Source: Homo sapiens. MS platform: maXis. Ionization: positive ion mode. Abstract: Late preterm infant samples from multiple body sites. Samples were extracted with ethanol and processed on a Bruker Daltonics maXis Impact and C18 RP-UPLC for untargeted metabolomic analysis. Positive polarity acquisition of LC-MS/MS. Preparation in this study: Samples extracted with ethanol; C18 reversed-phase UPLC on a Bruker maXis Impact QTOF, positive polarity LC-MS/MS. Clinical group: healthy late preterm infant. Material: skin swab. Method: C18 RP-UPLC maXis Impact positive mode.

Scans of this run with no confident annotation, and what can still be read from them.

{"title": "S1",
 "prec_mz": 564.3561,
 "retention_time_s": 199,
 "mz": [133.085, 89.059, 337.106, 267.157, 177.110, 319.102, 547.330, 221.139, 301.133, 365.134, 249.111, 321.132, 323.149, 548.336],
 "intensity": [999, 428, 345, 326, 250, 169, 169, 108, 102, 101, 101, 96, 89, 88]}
[M+NH4]+ of C24H50O13, probably dodecaethylene glycol, OCCOCCOCCOCCOCCOCCOCCOCCOCCOCCOCCOCCO.
Annotated peaks: m/z 89.059 C4H9O2+ from *CCOCCO; m/z 133.085 C6H13O3+ from *CCOCCOCCO; m/z 221.139 C10H21O5+ from *CCOCCOCCOCCOCCO; m/z 249.111 C14H17O4+; m/z 267.157 C15H23O4+; m/z 365.134 C11H25O13+; m/z 547.330 C24H51O13+
Candidates for C24H50O13 [M+NH4]+, with the chance of each: dodecaethylene glycol, OCCOCCOCCOCCOCCOCCOCCOCCOCCOCCOCCOCCO, p=0.82; something else, p=0.18

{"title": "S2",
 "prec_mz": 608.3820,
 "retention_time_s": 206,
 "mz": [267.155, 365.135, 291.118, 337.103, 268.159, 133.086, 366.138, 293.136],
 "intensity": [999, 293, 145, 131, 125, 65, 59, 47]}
Best ion formula, uncertain: C26H58NO14+. Some main peaks are unassigned, so the spectrum may be mixed.

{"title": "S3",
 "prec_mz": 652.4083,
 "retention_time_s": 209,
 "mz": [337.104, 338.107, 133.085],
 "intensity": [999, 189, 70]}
Best ion formula, uncertain: C28H62NO15+.

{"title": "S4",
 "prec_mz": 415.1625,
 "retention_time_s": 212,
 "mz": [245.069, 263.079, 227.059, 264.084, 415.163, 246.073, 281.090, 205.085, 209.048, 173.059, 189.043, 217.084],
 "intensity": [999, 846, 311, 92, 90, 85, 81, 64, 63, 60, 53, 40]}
Best ion formula, uncertain: C19H27O10+. Possibly formed in the source.
Annotated peaks: m/z 173.059 C11H9O2+; m/z 205.085 C12H13O3+; m/z 217.084 C13H13O3+; m/z 245.069 C10H13O7+; m/z 263.079 C10H15O8+; m/z 281.090 C10H17O9+; m/z 415.163 C19H27O10+ precursor

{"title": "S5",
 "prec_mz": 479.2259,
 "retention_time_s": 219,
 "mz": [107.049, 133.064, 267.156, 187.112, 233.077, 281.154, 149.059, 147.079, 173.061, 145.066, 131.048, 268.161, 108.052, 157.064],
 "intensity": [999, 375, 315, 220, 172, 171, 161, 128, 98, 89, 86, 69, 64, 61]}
[M+H]+ of C25H34O9; a weak lead is OCC1OC(OC(CCc2ccc(O)cc2)CC(O)CCc2ccc(O)cc2)C(O)C(O)C1O or something close to it.
Annotated peaks: m/z 107.049 C7H7O+; m/z 131.048 C9H7O+; m/z 133.064 C9H9O+; m/z 145.066 C10H9O+; m/z 147.079 C10H11O+; m/z 149.059 C9H9O2+; m/z 157.064 C11H9O+; m/z 173.061 C11H9O2+; m/z 187.112 C13H15O+; m/z 281.154 C19H21O2+
Candidates for C25H34O9 [M+H]+, with the chance of each: OCC1OC(OC(CCc2ccc(O)cc2)CC(O)CCc2ccc(O)cc2)C(O)C(O)C1O, p=0.24; something else, p=0.76

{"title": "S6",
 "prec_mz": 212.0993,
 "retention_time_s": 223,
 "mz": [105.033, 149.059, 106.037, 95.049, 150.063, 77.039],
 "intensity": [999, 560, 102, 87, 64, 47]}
[M+H]+ of C11H14O4, probably 2-(2-Hydroxyethoxy)ethyl benzoate, O=C(OCCOCCO)c1ccccc1. The selected precursor is its M+1 isotope peak.

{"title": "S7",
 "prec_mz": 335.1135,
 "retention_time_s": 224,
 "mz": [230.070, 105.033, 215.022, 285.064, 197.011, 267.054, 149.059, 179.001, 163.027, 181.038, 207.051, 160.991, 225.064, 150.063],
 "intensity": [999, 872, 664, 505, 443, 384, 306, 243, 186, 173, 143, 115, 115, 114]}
Reads as metal adduct ion.

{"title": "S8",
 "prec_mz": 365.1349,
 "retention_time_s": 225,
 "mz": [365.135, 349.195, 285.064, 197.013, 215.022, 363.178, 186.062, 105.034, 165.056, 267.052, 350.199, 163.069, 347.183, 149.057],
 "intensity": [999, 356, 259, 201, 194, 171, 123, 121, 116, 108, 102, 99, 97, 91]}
Best ion formula, uncertain: C20H22NaO5+. A better scan would help confirm this.

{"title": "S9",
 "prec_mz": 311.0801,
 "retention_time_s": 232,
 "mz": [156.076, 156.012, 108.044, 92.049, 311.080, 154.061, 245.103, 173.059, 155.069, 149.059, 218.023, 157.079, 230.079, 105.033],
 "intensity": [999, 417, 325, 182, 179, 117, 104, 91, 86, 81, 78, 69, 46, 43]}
[M+H]+ of C12H14N4O4S, probably Sulfadimethoxine, COc1cc(NS(=O)(=O)c2ccc(N)cc2)nc(OC)n1.
Annotated peaks: m/z 92.049 C6H6N+ from *c1ccc(N)cc1; m/z 105.033 C7H5O+; m/z 108.044 C6H6NO+; m/z 149.059 C9H9O2+; m/z 154.061 C6H8N3O2+ from *Nc1cc(OC)nc(OC)n1; m/z 156.012 C6H6NO2S+ from *S(=O)(=O)c1ccc(N)cc1; m/z 156.076 C6H10N3O2+ from *Nc1cc(OC)nc(OC)n1; m/z 218.023 C6H8N3O4S+ from *S(=O)(=O)Nc1cc(OC)nc(OC)n1; m/z 245.103 C12H13N4O2+; m/z 311.080 C12H15N4O4S+ precursor
Candidates for C12H14N4O4S [M+H]+, with the chance of each: Sulfadimethoxine, COc1cc(NS(=O)(=O)c2ccc(N)cc2)nc(OC)n1, p=0.79; sulphamoprine, COc1cc(OC)nc(NS(=O)(=O)c2ccc(N)cc2)n1, p=0.09; Sulfadoxine, COc1ncnc(NS(=O)(=O)c2ccc(N)cc2)c1OC, p=0.05; something else, p=0.07

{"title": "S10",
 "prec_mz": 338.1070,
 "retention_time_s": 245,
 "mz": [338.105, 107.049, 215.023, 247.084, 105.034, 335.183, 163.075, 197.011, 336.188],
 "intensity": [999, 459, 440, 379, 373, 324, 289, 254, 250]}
Best ion formula, uncertain: C18H18NaO5+. The selected precursor is its M+1 isotope peak.

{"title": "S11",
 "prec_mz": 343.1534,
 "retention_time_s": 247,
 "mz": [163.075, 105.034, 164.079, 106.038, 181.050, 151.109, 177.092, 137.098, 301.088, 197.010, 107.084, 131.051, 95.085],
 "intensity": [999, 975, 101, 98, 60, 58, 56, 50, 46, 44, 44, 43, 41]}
Tentatively Di(propylene glycol) dibenzoate, CC(COCC(C)OC(=O)c1ccccc1)OC(=O)c1ccccc1 (C20H22O5, [M+H]+). Likely class: Benzene and substituted derivatives.
Annotated peaks: m/z 95.085 C7H11+; m/z 105.034 C7H5O+; m/z 131.051 C9H7O+; m/z 137.098 C9H13O+; m/z 163.075 C10H11O2+; m/z 177.092 C11H13O2+; m/z 181.050 C9H9O4+
Candidates for C20H22O5 [M+H]+, with the chance of each: Di(propylene glycol) dibenzoate, CC(COCC(C)OC(=O)c1ccccc1)OC(=O)c1ccccc1, p=0.59; 2-(2-benzoyloxypropoxy)propyl benzoate, CC(COC(=O)c1ccccc1)OCC(C)OC(=O)c1ccccc1, p=0.11; 3-(3-benzoyloxypropoxy)propyl benzoate, O=C(OCCCOCCCOC(=O)c1ccccc1)c1ccccc1, p=0.10; 2-(1-benzoyloxypropan-2-yloxy)propyl benzoate, CC(COC(=O)c1ccccc1)OC(C)COC(=O)c1ccccc1, p=0.09; something else, p=0.11

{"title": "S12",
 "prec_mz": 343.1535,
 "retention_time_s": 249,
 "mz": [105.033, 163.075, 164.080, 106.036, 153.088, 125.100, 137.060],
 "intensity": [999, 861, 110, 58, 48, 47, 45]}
Tentatively Di(propylene glycol) dibenzoate, CC(COCC(C)OC(=O)c1ccccc1)OC(=O)c1ccccc1 (C20H22O5, [M+H]+).
Annotated peaks: m/z 105.033 C7H5O+; m/z 137.060 C8H9O2+; m/z 163.075 C10H11O2+
Candidates for C20H22O5 [M+H]+, with the chance of each: Di(propylene glycol) dibenzoate, CC(COCC(C)OC(=O)c1ccccc1)OC(=O)c1ccccc1, p=0.60; 2-(2-benzoyloxypropoxy)propyl benzoate, CC(COC(=O)c1ccccc1)OCC(C)OC(=O)c1ccccc1, p=0.11; 3-(3-benzoyloxypropoxy)propyl benzoate, O=C(OCCCOCCCOC(=O)c1ccccc1)c1ccccc1, p=0.10; 2-(1-benzoyloxypropan-2-yloxy)propyl benzoate, CC(COC(=O)c1ccccc1)OC(C)COC(=O)c1ccccc1, p=0.09; something else, p=0.10

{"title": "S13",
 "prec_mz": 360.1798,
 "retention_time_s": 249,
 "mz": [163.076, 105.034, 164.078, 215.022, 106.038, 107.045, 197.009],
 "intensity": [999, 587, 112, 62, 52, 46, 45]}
Tentatively Di(propylene glycol) dibenzoate, CC(COCC(C)OC(=O)c1ccccc1)OC(=O)c1ccccc1 (C20H22O5, [M+NH4]+).
Annotated peaks: m/z 105.034 C7H5O+; m/z 163.076 C10H11O2+
Candidates for C20H22O5 [M+NH4]+, with the chance of each: Di(propylene glycol) dibenzoate, CC(COCC(C)OC(=O)c1ccccc1)OC(=O)c1ccccc1, p=0.63; 2-(2-benzoyloxypropoxy)propyl benzoate, CC(COC(=O)c1ccccc1)OCC(C)OC(=O)c1ccccc1, p=0.14; 2-(1-benzoyloxypropan-2-yloxy)propyl benzoate, CC(COC(=O)c1ccccc1)OC(C)COC(=O)c1ccccc1, p=0.06; 3-(3-benzoyloxypropoxy)propyl benzoate, O=C(OCCCOCCCOC(=O)c1ccccc1)c1ccccc1, p=0.04; something else, p=0.13

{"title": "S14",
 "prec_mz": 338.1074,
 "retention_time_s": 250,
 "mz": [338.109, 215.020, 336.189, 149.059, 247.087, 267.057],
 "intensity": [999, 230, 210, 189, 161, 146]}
Best ion formula, uncertain: C18H18NaO5+. The selected precursor is its M+1 isotope peak.

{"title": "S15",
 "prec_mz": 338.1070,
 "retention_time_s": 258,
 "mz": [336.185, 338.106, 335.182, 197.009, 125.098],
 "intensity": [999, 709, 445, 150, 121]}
Best ion formula, uncertain: C18H18NaO5+. The selected precursor is its M+1 isotope peak.

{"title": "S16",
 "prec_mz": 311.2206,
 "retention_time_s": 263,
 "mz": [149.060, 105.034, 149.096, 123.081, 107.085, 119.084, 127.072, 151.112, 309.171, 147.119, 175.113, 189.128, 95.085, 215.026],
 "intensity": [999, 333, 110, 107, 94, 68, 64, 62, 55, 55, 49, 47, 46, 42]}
Likely formula C18H30O4 ([M+H]+, ion C18H31O4+).
Annotated peaks: m/z 95.085 C7H11+; m/z 105.034 C7H5O+; m/z 107.085 C8H11+; m/z 123.081 C8H11O+; m/z 147.119 C11H15+; m/z 149.060 C9H9O2+; m/z 149.096 C10H13O+; m/z 151.112 C10H15O+

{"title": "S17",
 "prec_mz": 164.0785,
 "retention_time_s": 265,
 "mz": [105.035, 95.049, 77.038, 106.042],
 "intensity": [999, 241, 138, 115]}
Ion formula C10H11O2+; adduct and structure open. The selected precursor is its M+1 isotope peak.

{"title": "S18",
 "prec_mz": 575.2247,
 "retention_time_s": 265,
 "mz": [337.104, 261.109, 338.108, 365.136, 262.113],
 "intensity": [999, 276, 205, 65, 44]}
Best ion formula, uncertain: C31H36NaO9+.
Annotated peaks: m/z 261.109 C13H18NaO4+

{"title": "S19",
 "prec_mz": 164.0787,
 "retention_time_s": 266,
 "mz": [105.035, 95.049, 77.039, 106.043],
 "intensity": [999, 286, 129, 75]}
Ion formula C10H11O2+; adduct and structure open. The selected precursor is its M+1 isotope peak.

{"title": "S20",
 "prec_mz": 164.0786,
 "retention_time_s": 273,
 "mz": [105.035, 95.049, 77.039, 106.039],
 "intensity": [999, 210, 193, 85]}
Ion formula C10H11O2+; adduct and structure open. The selected precursor is its M+1 isotope peak.

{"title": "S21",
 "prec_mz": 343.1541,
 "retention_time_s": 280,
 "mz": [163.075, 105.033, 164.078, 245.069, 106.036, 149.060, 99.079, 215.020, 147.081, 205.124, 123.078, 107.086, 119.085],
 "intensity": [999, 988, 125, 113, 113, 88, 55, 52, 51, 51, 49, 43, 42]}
Tentatively Di(propylene glycol) dibenzoate, CC(COCC(C)OC(=O)c1ccccc1)OC(=O)c1ccccc1 (C20H22O5, [M+H]+).
Annotated peaks: m/z 99.079 C6H11O+; m/z 105.033 C7H5O+; m/z 107.086 C8H11+; m/z 119.085 C9H11+; m/z 147.081 C10H11O+; m/z 149.060 C9H9O2+; m/z 163.075 C10H11O2+; m/z 205.124 C13H17O2+
Candidates for C20H22O5 [M+H]+, with the chance of each: Di(propylene glycol) dibenzoate, CC(COCC(C)OC(=O)c1ccccc1)OC(=O)c1ccccc1, p=0.59; 2-(2-benzoyloxypropoxy)propyl benzoate, CC(COC(=O)c1ccccc1)OCC(C)OC(=O)c1ccccc1, p=0.11; 3-(3-benzoyloxypropoxy)propyl benzoate, O=C(OCCCOCCCOC(=O)c1ccccc1)c1ccccc1, p=0.10; 2-(1-benzoyloxypropan-2-yloxy)propyl benzoate, CC(COC(=O)c1ccccc1)OC(C)COC(=O)c1ccccc1, p=0.09; something else, p=0.11

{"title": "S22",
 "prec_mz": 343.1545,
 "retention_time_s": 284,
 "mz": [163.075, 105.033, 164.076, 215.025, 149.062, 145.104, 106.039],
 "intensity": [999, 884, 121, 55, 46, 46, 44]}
Tentatively Di(propylene glycol) dibenzoate, CC(COCC(C)OC(=O)c1ccccc1)OC(=O)c1ccccc1 (C20H22O5, [M+H]+).
Annotated peaks: m/z 105.033 C7H5O+; m/z 149.062 C9H9O2+; m/z 163.075 C10H11O2+
Candidates for C20H22O5 [M+H]+, with the chance of each: Di(propylene glycol) dibenzoate, CC(COCC(C)OC(=O)c1ccccc1)OC(=O)c1ccccc1, p=0.60; 2-(2-benzoyloxypropoxy)propyl benzoate, CC(COC(=O)c1ccccc1)OCC(C)OC(=O)c1ccccc1, p=0.11; 3-(3-benzoyloxypropoxy)propyl benzoate, O=C(OCCCOCCCOC(=O)c1ccccc1)c1ccccc1, p=0.10; 2-(1-benzoyloxypropan-2-yloxy)propyl benzoate, CC(COC(=O)c1ccccc1)OC(C)COC(=O)c1ccccc1, p=0.09; something else, p=0.10

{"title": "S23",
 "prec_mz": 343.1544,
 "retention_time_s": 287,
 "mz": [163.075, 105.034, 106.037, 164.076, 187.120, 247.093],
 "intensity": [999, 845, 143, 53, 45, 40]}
Tentatively Di(propylene glycol) dibenzoate, CC(COCC(C)OC(=O)c1ccccc1)OC(=O)c1ccccc1 (C20H22O5, [M+H]+).
Annotated peaks: m/z 105.034 C7H5O+; m/z 163.075 C10H11O2+
Candidates for C20H22O5 [M+H]+, with the chance of each: Di(propylene glycol) dibenzoate, CC(COCC(C)OC(=O)c1ccccc1)OC(=O)c1ccccc1, p=0.60; 2-(2-benzoyloxypropoxy)propyl benzoate, CC(COC(=O)c1ccccc1)OCC(C)OC(=O)c1ccccc1, p=0.11; 3-(3-benzoyloxypropoxy)propyl benzoate, O=C(OCCCOCCCOC(=O)c1ccccc1)c1ccccc1, p=0.10; 2-(1-benzoyloxypropan-2-yloxy)propyl benzoate, CC(COC(=O)c1ccccc1)OC(C)COC(=O)c1ccccc1, p=0.09; something else, p=0.10

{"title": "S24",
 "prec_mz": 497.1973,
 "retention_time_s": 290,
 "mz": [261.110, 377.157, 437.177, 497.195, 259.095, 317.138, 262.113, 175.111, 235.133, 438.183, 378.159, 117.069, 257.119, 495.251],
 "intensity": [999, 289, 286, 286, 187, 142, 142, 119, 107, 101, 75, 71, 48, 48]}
Likely formula C22H34O11 ([M+Na]+, ion C22H34NaO11+). A better scan would help confirm this.
Annotated peaks: m/z 257.119 C16H17O3+; m/z 317.138 C16H22NaO5+; m/z 437.177 C20H30NaO9+; m/z 497.195 C22H34NaO11+ precursor

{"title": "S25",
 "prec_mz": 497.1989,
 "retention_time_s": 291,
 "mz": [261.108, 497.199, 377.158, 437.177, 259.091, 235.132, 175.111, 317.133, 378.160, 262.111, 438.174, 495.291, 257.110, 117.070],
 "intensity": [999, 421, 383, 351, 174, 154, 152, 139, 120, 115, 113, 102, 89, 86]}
Likely formula C22H34O11 ([M+Na]+, ion C22H34NaO11+). A better scan would help confirm this.
Annotated peaks: m/z 117.070 C9H9+; m/z 261.108 C13H18NaO4+; m/z 437.177 C20H30NaO9+; m/z 497.199 C22H34NaO11+ precursor

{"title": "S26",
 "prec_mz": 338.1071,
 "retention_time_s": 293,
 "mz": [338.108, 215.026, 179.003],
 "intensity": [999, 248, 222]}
Best ion formula, uncertain: C18H18NaO5+. The selected precursor is its M+1 isotope peak.

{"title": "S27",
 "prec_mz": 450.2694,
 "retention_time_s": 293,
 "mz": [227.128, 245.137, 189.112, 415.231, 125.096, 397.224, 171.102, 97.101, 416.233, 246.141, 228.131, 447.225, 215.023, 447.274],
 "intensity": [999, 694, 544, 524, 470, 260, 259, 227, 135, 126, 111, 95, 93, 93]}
Best ion formula, uncertain: C21H40NO9+.
Annotated peaks: m/z 97.101 C7H13+; m/z 125.096 C8H13O+; m/z 171.102 C9H15O3+; m/z 189.112 C9H17O4+; m/z 227.128 C12H19O4+; m/z 245.137 C12H21O5+; m/z 397.224 C21H33O7+; m/z 415.231 C21H35O8+

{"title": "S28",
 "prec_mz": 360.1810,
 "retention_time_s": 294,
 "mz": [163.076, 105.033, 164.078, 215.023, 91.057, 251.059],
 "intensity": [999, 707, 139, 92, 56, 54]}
Tentatively Di(propylene glycol) dibenzoate, CC(COCC(C)OC(=O)c1ccccc1)OC(=O)c1ccccc1 (C20H22O5, [M+NH4]+).
Annotated peaks: m/z 105.033 C7H5O+; m/z 163.076 C10H11O2+
Candidates for C20H22O5 [M+NH4]+, with the chance of each: Di(propylene glycol) dibenzoate, CC(COCC(C)OC(=O)c1ccccc1)OC(=O)c1ccccc1, p=0.62; 2-(2-benzoyloxypropoxy)propyl benzoate, CC(COC(=O)c1ccccc1)OCC(C)OC(=O)c1ccccc1, p=0.14; 2-(1-benzoyloxypropan-2-yloxy)propyl benzoate, CC(COC(=O)c1ccccc1)OC(C)COC(=O)c1ccccc1, p=0.06; 3-(3-benzoyloxypropoxy)propyl benzoate, O=C(OCCCOCCCOC(=O)c1ccccc1)c1ccccc1, p=0.04; something else, p=0.14

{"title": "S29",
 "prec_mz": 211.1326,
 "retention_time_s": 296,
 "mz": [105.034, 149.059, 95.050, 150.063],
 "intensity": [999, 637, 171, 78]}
Likely formula C12H18O3 ([M+H]+, ion C12H19O3+).
Annotated peaks: m/z 95.050 C6H7O+; m/z 105.034 C7H5O+; m/z 149.059 C9H9O2+
